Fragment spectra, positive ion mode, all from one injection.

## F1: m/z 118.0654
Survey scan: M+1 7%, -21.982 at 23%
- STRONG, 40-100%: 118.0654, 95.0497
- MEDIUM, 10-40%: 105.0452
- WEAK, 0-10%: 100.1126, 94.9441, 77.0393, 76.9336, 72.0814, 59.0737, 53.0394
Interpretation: Fragment formulas: 77.0393 C6H5+, 53.0394 C4H5+. Tentative composition C8H8N+. Retention 12.5 min. Collision energy 35.

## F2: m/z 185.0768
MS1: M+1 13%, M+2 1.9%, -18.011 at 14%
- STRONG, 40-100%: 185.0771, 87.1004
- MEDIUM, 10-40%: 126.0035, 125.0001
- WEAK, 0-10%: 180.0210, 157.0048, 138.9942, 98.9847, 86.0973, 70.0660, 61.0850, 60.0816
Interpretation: Precursor loses C3H9N to 126.0035, H3PO4 to 87.1004. Ion formula C5H15NO4P+; adduct and structure open. What was isolated is the M+1 isotope of that ion. Retention 12.5 min. Collision energy 35.

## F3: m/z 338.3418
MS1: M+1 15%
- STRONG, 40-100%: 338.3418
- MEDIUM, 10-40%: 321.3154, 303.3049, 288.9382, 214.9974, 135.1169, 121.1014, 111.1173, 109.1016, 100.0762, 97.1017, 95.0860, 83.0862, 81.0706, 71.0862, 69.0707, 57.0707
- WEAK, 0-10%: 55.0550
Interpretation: Precursor loses NH3 to 321.3154, H2O + NH3 to 303.3049. Assigned ions: 97.1017 C7H13+, 83.0862 C6H11+, 69.0707 C5H9+. Ion C22H44NO+, likely [M+H]+ of C22H43NO; structure open. Likely class: Fatty Acyls. Retention 12.6 min. Collision energy 35.

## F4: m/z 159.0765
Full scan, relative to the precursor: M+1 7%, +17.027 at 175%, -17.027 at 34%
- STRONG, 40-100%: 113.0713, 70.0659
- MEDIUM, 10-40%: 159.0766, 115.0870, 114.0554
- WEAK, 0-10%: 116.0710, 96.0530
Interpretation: Precursor loses CO2 to 115.0870, CH3NO to 114.0554, CH2O2 to 113.0713. Fragments: 114.0554 C5H8NO2+, 113.0713 C5H9N2O+, 70.0659 C4H8N+. Ion C6H11N2O3+, likely [M+H]+ of C6H10N2O3; structure open. Likely class: Carboxylic acids and derivatives. Retention 12.6 min. Collision energy 35.
Chance of each structure for C6H10N2O3 [M+H]+: 9% NC(CCCN=C=O)C(=O)O (in silico); 7% 2-oxo-1,3-diazepane-4-carboxylic acid, O=C1NCCCC(C(=O)O)N1; 84% not listed

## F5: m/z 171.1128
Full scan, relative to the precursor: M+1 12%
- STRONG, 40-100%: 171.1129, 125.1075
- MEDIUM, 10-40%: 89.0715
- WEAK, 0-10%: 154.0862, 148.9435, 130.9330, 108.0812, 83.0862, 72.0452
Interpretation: Precursor loses CH2O2 to 125.1075. Fragment formulas: 125.1075 C7H13N2+, 89.0715 C3H9N2O+, 72.0452 C3H6NO+. Ion C8H15N2O2+, likely [M+H]+ of C8H14N2O2; structure open. Likely class: Carboxylic acids and derivatives. Retention 12.6 min. Collision energy 35.

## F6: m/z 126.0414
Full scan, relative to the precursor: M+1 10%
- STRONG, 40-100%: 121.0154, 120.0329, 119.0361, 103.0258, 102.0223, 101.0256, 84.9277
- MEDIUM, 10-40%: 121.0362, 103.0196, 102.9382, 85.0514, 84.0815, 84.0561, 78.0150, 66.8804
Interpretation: Not annotated. Retention 12.6 min. Collision energy 35.

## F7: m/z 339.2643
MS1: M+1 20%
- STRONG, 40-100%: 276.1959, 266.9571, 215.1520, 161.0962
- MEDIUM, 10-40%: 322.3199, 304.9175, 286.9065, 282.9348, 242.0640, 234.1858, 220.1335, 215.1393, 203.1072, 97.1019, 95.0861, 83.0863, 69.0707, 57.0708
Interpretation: Fragments with one fitting formula: 161.0962 C11H13O+, 97.1019 C7H13+, 95.0861 C7H11+, 83.0863 C6H11+. Retention 12.6 min. Collision energy 35.

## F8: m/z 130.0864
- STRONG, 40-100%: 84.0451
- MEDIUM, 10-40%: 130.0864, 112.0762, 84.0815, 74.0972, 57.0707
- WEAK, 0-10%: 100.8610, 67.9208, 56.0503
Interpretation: Precursor loses CH2O2 to 84.0815, C2H6O to 84.0451. Peaks explained: 112.0762 C6H10NO+, 84.0815 C5H10N+, 84.0451 C4H6NO+, 74.0972 C4H12N+, 57.0707 C4H9+, 56.0503 C3H6N+. Ion C6H12NO2+, likely [M+H]+ of C6H11NO2; structure open. The spectrum may be mixed. Retention 12.6 min. Collision energy 35.

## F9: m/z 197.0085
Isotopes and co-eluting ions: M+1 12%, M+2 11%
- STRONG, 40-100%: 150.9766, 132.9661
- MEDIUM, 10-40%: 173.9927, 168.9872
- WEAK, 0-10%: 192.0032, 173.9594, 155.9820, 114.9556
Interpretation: Reads as inorganic or metal-containing ion. Retention 12.6 min. Collision energy 35.

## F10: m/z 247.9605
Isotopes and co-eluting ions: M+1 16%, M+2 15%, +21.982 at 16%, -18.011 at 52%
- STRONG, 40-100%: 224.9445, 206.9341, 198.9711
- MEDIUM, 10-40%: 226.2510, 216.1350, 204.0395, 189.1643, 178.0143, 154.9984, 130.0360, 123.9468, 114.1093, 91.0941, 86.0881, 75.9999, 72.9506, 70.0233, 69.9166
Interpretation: Reads as inorganic or metal-containing ion. This scan alone may not settle the call. Retention 12.6 min. Collision energy 35.

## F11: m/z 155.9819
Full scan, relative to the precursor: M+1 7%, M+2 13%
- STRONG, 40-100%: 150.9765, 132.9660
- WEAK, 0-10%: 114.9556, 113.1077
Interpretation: Reads as inorganic or metal-containing ion. Retention 12.6 min. Collision energy 35.

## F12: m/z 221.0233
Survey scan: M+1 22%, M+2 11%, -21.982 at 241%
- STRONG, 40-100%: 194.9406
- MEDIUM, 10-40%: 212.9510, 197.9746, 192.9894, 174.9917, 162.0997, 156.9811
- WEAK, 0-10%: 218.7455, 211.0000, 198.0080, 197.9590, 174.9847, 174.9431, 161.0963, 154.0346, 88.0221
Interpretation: Reads as inorganic or metal-containing ion. Retention 12.7 min. Collision energy 35.

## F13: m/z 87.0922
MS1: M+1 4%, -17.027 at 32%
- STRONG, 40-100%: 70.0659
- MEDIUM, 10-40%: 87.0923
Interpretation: Precursor loses NH3 to 70.0659. Ion C4H11N2+, likely [M+H]+ of C4H10N2; structure open. Retention 12.7 min. Collision energy 35.
Chance of each structure for C4H10N2 [M+H]+: 11% 2-methylprop-1-ene-1,1-diamine, CC(C)=C(N)N; 4% 1-imino-2-methylpropan-2-amine, CC(C)(N)C=N; 4% but-3-ene-1,1-diamine, C=CCC(N)N; 4% 2-(methylideneamino)propan-2-amine, C=NC(C)(C)N; 3% pyrrolidin-3-amine, NC1CCNC1; 74% not listed

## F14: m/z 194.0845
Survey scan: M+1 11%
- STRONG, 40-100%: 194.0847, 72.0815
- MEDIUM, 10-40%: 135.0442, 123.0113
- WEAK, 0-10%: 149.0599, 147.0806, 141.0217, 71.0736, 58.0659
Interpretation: Fragments: 123.0113 C3H7O3S+, 72.0815 C4H10N+. Tentative composition C7H16NO3S+. Retention 12.8 min. Collision energy 35.

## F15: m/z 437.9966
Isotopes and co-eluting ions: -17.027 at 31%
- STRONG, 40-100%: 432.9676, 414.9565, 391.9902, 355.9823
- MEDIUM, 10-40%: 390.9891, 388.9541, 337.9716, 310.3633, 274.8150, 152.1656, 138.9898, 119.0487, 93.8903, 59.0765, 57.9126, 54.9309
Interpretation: Reads as inorganic or metal-containing ion. Retention 12.8 min. Collision energy 35.

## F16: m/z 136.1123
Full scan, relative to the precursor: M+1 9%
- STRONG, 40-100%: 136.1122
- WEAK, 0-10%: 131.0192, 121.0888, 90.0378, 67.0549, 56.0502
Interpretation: Ion formula C9H14N+; adduct and structure open. This scan alone may not settle the call. Retention 12.8 min. Collision energy 35.

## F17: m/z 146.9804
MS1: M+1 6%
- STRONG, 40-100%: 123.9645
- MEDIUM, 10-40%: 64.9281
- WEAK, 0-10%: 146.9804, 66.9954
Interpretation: Reads as inorganic or metal-containing ion. Retention 12.9 min. Collision energy 35.

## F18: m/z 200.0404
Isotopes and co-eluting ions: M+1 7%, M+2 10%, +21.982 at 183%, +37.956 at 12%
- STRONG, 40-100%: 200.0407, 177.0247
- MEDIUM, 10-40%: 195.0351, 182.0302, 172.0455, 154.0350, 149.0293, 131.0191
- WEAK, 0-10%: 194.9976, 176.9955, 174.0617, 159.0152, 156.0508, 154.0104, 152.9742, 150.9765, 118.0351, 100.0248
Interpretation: Precursor loses H2O to 182.0302, CO to 172.0455, CO2 to 156.0508, CH2O2 to 154.0350. Retention 12.9 min. Collision energy 35.

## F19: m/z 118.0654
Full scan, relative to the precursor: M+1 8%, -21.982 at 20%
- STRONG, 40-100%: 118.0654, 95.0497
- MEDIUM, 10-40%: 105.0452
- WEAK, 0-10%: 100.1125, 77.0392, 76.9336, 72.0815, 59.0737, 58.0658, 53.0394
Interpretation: Assigned ions: 77.0392 C6H5+, 53.0394 C4H5+. Tentative composition C8H8N+. Retention 12.9 min. Collision energy 35.

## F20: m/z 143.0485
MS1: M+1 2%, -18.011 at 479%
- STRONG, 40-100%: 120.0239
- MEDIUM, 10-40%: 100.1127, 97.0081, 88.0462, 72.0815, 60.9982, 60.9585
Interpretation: Precursor loses C2H6O to 97.0081. Retention 12.9 min. Collision energy 35.

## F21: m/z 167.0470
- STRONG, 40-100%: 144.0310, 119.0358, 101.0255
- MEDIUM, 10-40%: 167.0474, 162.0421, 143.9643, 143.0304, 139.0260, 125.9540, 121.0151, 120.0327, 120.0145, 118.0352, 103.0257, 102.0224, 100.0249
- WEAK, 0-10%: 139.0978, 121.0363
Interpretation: No annotation. The spectrum may be mixed. Retention 12.9 min. Collision energy 35.

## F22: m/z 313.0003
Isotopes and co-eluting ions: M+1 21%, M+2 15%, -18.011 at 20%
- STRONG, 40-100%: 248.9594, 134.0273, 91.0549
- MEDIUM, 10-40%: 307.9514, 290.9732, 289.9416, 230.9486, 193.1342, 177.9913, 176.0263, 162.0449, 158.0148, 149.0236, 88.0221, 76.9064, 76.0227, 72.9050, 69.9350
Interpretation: Fragments with one fitting formula: 149.0236 C8H5O3+, 91.0549 C7H7+. Possible markers: 149.0236 (phthalate), 91.0549 (benzyl or tropylium). Retention 13.0 min. Collision energy 35.

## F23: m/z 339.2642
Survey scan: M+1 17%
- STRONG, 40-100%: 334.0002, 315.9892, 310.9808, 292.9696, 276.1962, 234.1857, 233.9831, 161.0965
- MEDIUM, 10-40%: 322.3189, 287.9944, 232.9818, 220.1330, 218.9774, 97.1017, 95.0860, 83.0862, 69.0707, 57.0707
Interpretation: Fragments with one fitting formula: 97.1017 C7H13+, 95.0860 C7H11+, 83.0862 C6H11+. Retention 13.0 min. Collision energy 35.

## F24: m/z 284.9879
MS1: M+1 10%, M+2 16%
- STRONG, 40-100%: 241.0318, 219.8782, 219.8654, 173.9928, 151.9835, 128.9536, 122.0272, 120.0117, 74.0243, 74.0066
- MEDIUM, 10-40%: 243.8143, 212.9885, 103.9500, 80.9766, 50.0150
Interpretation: Reads as inorganic or metal-containing ion. This scan alone may not settle the call. Retention 13.1 min. Collision energy 35.

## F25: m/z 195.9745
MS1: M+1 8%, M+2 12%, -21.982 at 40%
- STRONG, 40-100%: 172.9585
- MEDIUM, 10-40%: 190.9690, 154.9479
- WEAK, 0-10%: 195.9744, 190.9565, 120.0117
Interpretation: Reads as inorganic or metal-containing ion. Retention 13.2 min. Collision energy 35.

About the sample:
Acquired on: Q Exactive
Study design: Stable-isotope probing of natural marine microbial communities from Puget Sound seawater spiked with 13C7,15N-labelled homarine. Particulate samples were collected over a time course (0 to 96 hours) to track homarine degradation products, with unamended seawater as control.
Method: HILIC positive mode DDA
Run type: standard
Material: standard mix of compounds in water
This injection: sample source: Standards; chromatography: HILIC; SeQuant ZIC- pHILIC (150 x 2.1mm,5um)
Data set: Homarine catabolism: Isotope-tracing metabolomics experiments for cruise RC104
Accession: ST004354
